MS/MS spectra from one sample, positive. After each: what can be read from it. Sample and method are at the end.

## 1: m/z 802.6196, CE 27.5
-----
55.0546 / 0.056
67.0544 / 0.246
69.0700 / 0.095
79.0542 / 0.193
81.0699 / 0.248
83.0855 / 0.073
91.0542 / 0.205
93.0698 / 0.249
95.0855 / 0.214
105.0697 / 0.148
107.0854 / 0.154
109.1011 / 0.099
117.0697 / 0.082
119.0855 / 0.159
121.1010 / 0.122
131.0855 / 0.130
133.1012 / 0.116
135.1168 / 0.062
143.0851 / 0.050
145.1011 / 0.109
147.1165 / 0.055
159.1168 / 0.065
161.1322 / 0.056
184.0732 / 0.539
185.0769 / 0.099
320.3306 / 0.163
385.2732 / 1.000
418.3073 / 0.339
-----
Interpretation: By mass alone: 161.1322 C12H17+, 159.1168 C12H15+, 147.1165 C11H15+, 145.1011 C11H13+, 143.0851 C11H11+, 135.1168 C10H15+, 133.1012 C10H13+, 131.0855 C10H11+, 121.1010 C9H13+, 119.0855 C9H11+, 117.0697 C9H9+, 109.1011 C8H13+, 107.0854 C8H11+, 105.0697 C8H9+, 95.0855 C7H11+, 93.0698 C7H9+, 91.0542 C7H7+, 83.0855 C6H11+, 81.0699 C6H9+, 79.0542 C6H7+, 69.0700 C5H9+, 67.0544 C5H7+, 55.0546 C4H7+. Possible markers: 91.0542 (benzyl or tropylium). The spectrum may be mixed. RT 19.2 min.

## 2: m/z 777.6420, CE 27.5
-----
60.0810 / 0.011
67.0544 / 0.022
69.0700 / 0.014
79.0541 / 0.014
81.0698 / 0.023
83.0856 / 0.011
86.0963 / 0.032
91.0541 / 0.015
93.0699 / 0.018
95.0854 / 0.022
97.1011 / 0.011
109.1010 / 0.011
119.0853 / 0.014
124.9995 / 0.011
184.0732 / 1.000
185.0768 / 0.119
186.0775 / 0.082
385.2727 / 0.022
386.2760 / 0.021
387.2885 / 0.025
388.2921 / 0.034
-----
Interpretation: Likely the lipid PC O-35:1 (C43H86NO7P, [M+NH4]+). (p = 0.70) The spectrum may be mixed. RT 19.0 min.

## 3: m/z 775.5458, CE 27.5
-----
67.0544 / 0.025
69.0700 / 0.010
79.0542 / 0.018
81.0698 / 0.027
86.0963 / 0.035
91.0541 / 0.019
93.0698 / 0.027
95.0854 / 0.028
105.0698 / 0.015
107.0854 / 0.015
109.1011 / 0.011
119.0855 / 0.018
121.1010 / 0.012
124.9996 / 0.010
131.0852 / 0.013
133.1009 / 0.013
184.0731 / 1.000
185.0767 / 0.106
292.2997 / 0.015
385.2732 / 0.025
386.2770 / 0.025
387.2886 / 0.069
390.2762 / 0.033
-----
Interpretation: Tentative composition C45H77NO7P+. The selected precursor is its M+1 isotope peak. (p = 0.58) The spectrum may be mixed. RT 18.8 min.

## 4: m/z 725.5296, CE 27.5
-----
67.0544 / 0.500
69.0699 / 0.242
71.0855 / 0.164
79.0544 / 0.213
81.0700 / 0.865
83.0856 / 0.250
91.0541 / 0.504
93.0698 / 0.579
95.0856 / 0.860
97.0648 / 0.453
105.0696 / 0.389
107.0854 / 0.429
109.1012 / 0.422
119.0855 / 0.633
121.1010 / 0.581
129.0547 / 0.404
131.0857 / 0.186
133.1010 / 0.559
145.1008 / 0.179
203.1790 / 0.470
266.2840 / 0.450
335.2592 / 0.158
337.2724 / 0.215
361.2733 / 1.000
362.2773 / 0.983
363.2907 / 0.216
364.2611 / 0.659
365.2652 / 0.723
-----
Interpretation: Composition C41H75NO7P+; not identified further. Class: Glycerophospholipids. The selected precursor is its M+1 isotope peak. (p = 0.97). RT 19.1 min.

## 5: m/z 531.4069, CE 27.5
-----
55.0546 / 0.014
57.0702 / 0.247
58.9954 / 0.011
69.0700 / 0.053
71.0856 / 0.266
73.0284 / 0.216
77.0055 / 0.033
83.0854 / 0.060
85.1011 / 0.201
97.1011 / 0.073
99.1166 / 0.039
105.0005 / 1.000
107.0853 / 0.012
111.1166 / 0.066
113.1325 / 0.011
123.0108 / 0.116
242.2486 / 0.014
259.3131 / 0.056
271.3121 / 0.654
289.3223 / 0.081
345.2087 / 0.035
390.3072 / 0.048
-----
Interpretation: Likely CCCCCCCCCCCCOC(=O)CCSCCC(=O)OCCCCCCC(O)CCCCC or a close isomer (C30H58O5S, [M+H]+). Class: Carboxylic acids and derivatives. (p = 0.84). RT 19.3 min.
Peak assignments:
m/z 57.0702 C4H9+
m/z 69.0700 C5H9+
m/z 71.0856 C5H11+
m/z 73.0284 C3H5O2+
m/z 83.0854 C6H11+
m/z 85.1011 C6H13+
m/z 97.1011 C7H13+
m/z 105.0005 C3H5O2S+
m/z 111.1166 C8H15+
m/z 123.0108 C3H7O3S+
Structure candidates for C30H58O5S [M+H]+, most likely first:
0.30 Didodecyl 3,3'-sulphinylbispropionate, CCCCCCCCCCCCOC(=O)CC[S+]([O-])CCC(=O)OCCCCCCCCCCCC
0.05 CCCCCCCCCCCCOC(=O)CCSCCC(=O)OCCCCCCC(O)CCCCC
0.04 CCCCCCCCCCCCOC(=O)CCSCC(O)C(=O)OCCCCCCCCCCCC
0.03 CC(C)CCCCCCCCCOC(=O)CC[S+]([O-])CCC(=O)OCCCCCCCCCC(C)C (in silico)
0.03 CCCCCCCCCCCCOC(=O)CCSCCC(=O)OCCCCCCCCCCCCO (in silico)
0.55 none of these

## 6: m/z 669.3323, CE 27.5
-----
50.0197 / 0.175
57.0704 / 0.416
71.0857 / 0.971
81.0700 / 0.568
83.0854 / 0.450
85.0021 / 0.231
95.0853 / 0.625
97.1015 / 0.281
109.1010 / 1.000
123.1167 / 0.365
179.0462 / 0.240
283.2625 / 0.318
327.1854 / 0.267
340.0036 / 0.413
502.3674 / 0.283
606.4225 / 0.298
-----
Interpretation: By mass alone: 123.1167 C9H15+, 109.1010 C8H13+, 97.1015 C7H13+, 95.0853 C7H11+, 83.0854 C6H11+, 81.0700 C6H9+, 71.0857 C5H11+, 57.0704 C4H9+. RT 19.0 min.

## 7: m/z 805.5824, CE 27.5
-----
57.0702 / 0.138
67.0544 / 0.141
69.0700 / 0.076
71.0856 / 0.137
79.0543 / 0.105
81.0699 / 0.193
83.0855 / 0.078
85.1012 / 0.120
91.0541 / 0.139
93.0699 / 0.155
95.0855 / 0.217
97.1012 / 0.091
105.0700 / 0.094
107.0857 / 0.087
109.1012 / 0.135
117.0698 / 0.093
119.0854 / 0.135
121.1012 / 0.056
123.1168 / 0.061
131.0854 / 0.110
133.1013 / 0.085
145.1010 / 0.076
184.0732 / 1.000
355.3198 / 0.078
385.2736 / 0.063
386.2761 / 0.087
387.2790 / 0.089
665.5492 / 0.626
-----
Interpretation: Tentative composition C46H82N2O7P+. Another ion of the same compound would help confirm this. (p = 0.61). RT 19.2 min.
Peak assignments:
m/z 57.0702 C4H9+
m/z 67.0544 C5H7+
m/z 69.0700 C5H9+
m/z 71.0856 C5H11+
m/z 79.0543 C6H7+
m/z 81.0699 C6H9+
m/z 83.0855 C6H11+
m/z 85.1012 C6H13+
m/z 91.0541 C7H7+
m/z 93.0699 C7H9+
m/z 95.0855 C7H11+
m/z 97.1012 C7H13+
m/z 105.0700 C8H9+
m/z 107.0857 C8H11+
m/z 109.1012 C8H13+
m/z 117.0698 C9H9+
m/z 119.0854 C9H11+
m/z 121.1012 C9H13+
m/z 123.1168 C9H15+
m/z 131.0854 C10H11+
m/z 133.1013 C10H13+
m/z 145.1010 C11H13+
m/z 355.3198 C22H43O3+
m/z 385.2736 C25H37O3+
m/z 387.2790 C27H35N2+

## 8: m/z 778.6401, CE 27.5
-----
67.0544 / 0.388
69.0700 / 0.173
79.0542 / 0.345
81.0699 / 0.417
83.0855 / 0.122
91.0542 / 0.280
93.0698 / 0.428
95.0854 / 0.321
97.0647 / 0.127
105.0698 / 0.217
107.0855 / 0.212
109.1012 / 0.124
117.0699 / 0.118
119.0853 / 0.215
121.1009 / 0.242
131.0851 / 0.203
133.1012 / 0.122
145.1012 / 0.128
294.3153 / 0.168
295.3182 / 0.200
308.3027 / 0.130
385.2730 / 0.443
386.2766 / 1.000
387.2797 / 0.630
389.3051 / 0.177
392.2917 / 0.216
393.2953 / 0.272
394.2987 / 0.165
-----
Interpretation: By mass alone: 145.1012 C11H13+, 133.1012 C10H13+, 131.0851 C10H11+, 121.1009 C9H13+, 119.0853 C9H11+, 117.0699 C9H9+, 109.1012 C8H13+, 107.0855 C8H11+, 105.0698 C8H9+, 97.0647 C6H9O+, 95.0854 C7H11+, 93.0698 C7H9+, 91.0542 C7H7+, 83.0855 C6H11+, 81.0699 C6H9+, 79.0542 C6H7+, 69.0700 C5H9+, 67.0544 C5H7+. Possible markers: 91.0542 (benzyl or tropylium). The spectrum may be mixed. RT 19.2 min.

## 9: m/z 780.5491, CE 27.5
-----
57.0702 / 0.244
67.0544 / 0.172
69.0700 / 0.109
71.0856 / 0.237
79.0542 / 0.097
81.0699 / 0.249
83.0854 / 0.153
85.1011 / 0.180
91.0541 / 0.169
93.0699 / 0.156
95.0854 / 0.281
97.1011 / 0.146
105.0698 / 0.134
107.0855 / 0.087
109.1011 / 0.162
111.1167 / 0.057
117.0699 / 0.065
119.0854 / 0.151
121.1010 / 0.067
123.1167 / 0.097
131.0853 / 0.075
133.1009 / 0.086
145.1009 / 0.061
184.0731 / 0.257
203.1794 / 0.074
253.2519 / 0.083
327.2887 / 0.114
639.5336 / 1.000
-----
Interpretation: By mass alone: 145.1009 C11H13+, 133.1009 C10H13+, 131.0853 C10H11+, 123.1167 C9H15+, 121.1010 C9H13+, 119.0854 C9H11+, 117.0699 C9H9+, 111.1167 C8H15+, 109.1011 C8H13+, 107.0855 C8H11+, 105.0698 C8H9+, 97.1011 C7H13+, 95.0854 C7H11+, 93.0699 C7H9+, 91.0541 C7H7+, 85.1011 C6H13+, 83.0854 C6H11+, 81.0699 C6H9+, 79.0542 C6H7+, 71.0856 C5H11+, 69.0700 C5H9+, 67.0544 C5H7+, 57.0702 C4H9+. Possible markers: 91.0541 (benzyl or tropylium). RT 18.7 min.

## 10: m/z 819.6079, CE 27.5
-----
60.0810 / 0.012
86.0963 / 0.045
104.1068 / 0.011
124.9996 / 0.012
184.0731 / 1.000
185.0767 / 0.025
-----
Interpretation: Likely the lipid PC O-40:7 (C48H84NO7P, [M+H]+). The selected precursor is its M+1 isotope peak. (p = 0.82). RT 18.9 min.

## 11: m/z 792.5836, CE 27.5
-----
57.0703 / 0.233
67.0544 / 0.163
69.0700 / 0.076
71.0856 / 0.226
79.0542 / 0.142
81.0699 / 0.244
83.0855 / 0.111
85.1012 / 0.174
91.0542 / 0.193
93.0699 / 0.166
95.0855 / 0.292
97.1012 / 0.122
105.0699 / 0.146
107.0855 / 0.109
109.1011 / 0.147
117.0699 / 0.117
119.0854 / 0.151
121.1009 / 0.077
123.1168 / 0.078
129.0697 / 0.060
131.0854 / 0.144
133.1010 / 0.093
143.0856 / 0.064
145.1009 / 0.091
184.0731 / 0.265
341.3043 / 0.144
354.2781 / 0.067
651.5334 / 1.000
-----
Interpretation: By mass alone: 145.1009 C11H13+, 143.0856 C11H11+, 133.1010 C10H13+, 131.0854 C10H11+, 129.0697 C10H9+, 123.1168 C9H15+, 121.1009 C9H13+, 119.0854 C9H11+, 117.0699 C9H9+, 109.1011 C8H13+, 107.0855 C8H11+, 105.0699 C8H9+, 97.1012 C7H13+, 95.0855 C7H11+, 93.0699 C7H9+, 91.0542 C7H7+, 85.1012 C6H13+, 83.0855 C6H11+, 81.0699 C6H9+, 79.0542 C6H7+, 71.0856 C5H11+, 69.0700 C5H9+, 67.0544 C5H7+, 57.0703 C4H9+. Possible markers: 91.0542 (benzyl or tropylium). The spectrum may be mixed. RT 18.9 min.

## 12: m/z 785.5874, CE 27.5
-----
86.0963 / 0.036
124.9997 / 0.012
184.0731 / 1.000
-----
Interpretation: Likely the lipid PC 36:3 (C44H82NO8P, [M+H]+). The selected precursor is its M+1 isotope peak. (p = 0.85). RT 18.8 min.

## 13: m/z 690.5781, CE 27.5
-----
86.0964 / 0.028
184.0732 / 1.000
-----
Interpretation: Tentative composition C39H81NO6P+. (p = 0.61). RT 19.4 min.

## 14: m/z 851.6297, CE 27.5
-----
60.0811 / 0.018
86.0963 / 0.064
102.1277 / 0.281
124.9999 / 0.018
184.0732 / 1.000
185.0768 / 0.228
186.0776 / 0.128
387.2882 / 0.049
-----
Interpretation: Tentative composition C48H88N2O8P+. Another ion of the same compound would help confirm this. (p = 0.83). RT 18.8 min.
Peak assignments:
m/z 86.0963 C5H12N+
m/z 102.1277 C6H16N+
m/z 387.2882 C25H39O3+

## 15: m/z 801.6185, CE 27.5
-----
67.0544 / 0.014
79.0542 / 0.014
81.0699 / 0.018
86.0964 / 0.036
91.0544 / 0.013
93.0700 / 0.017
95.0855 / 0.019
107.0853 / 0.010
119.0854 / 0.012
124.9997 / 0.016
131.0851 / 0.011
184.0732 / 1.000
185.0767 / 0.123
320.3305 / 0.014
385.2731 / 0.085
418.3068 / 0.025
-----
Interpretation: Tentative composition C45H87NO8P+. RT 19.2 min.

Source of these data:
MS platform: Thermo Q Exactive Orbitrap
Method: positive mode
Run type: pooled QC
This injection: chromatography: Reversed phase; Imtakt Cadenza CD-C18 (150 x 2.1mm, 3um); genotype: WT; material: Heart
Project: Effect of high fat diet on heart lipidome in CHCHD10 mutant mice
